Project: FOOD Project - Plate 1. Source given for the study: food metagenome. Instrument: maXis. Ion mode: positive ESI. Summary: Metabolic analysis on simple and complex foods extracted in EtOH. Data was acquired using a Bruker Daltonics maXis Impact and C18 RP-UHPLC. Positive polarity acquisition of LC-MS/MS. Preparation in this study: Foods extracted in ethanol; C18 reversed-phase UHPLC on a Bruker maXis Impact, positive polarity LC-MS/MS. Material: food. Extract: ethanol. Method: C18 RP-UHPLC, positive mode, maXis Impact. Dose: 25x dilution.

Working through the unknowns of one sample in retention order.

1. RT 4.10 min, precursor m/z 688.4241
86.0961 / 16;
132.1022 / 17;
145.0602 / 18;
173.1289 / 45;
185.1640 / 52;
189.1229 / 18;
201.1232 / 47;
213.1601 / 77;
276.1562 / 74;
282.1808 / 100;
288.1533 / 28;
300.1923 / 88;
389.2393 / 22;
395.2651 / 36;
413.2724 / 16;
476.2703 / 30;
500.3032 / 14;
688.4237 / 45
Low-mass fragments fit 145.0602 C5H9N2O3+, 132.1022 C6H14NO2+, 86.0961 C5H12N+. No confident formula. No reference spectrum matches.

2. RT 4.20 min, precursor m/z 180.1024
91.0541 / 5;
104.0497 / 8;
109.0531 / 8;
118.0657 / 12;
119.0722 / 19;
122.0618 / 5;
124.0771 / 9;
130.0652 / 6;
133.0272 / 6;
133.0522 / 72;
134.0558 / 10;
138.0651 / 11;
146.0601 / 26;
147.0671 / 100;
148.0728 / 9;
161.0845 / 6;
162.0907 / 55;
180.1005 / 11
C10H14NO2+; most likely C10H13NO2 as [M+H]+. No structure assigned. (p = 0.91).
Fragment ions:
- m/z 180.1005 C10H14NO2+ precursor
- m/z 162.0907 C10H12NO+ (loss of H2O)
- m/z 146.0601 C9H8NO+ (loss of CH6O)
- m/z 133.0522 C8H7NO+•
- m/z 130.0652 C9H8N+ (loss of CH6O2)
- m/z 119.0722 C8H9N+•
- m/z 118.0657 C8H8N+ (loss of C2H6O2)
- m/z 104.0497 C7H6N+ (loss of C3H8O2)
- m/z 91.0541 C7H7+ (loss of C3H7NO2)

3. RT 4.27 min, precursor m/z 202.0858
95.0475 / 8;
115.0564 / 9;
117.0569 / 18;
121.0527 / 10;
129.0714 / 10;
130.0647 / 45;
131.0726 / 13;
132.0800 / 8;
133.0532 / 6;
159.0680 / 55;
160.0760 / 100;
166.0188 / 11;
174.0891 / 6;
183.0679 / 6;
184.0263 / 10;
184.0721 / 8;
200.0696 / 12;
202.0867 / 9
C12H12NO2+; most likely C12H11NO2 as [M+H]+. No structure assigned. (p = 0.82).
Fragment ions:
- m/z 202.0867 C12H12NO2+ precursor
- m/z 160.0760 C10H10NO+ (loss of C2H2O)
- m/z 159.0680 C10H9NO+•
- m/z 132.0800 C9H10N+ (loss of C3H2O2)
- m/z 131.0726 C9H9N+•
- m/z 130.0647 C9H8N+ (loss of C3H4O2)
- m/z 117.0569 C8H7N+•
Candidates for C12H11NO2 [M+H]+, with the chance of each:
- 12% 2-(2-oxopropyl)-1H-quinolin-4-one, CC(=O)Cc1cc(=O)c2ccccc2[nH]1
- 88% not listed

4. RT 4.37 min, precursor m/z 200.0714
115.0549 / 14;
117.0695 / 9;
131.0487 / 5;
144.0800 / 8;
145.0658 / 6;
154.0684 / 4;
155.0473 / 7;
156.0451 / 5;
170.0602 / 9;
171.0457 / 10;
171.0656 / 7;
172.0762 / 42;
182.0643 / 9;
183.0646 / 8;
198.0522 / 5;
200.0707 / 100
C12H10NO2+; most likely C12H9NO2 as [M+H]+. No structure assigned. (p = 0.70).
Fragment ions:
- m/z 200.0707 C12H10NO2+ precursor
- m/z 172.0762 C11H10NO+ (loss of CO)
- m/z 170.0602 C11H8NO+ (loss of CH2O)
- m/z 156.0451 C10H6NO+ (loss of C2H4O)
- m/z 145.0658 C10H9O+ (loss of C2HNO)
- m/z 131.0487 C9H7O+ (loss of C3H3NO)
- m/z 117.0695 C9H9+ (loss of C3HNO2)
- m/z 115.0549 C9H7+ (loss of C3H3NO2)

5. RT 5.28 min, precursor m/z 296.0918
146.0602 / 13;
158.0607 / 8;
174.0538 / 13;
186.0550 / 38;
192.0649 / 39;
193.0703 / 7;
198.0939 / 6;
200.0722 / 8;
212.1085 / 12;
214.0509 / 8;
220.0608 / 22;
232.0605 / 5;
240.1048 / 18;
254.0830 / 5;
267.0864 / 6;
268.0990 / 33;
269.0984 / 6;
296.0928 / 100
Tentative composition C17H14NO4+. (p = 0.83).
Fragment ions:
- m/z 296.0928 C17H14NO4+ precursor
- m/z 232.0605 C12H10NO4+ (loss of C5H4)
- m/z 220.0608 C11H10NO4+ (loss of C6H4)
- m/z 214.0509 C12H8NO3+ (loss of C5H6O)
- m/z 212.1085 C14H14NO+ (loss of C3O3)
- m/z 192.0649 C10H10NO3+
- m/z 186.0550 C11H8NO2+
- m/z 158.0607 C10H8NO+
- m/z 146.0602 C9H8NO+
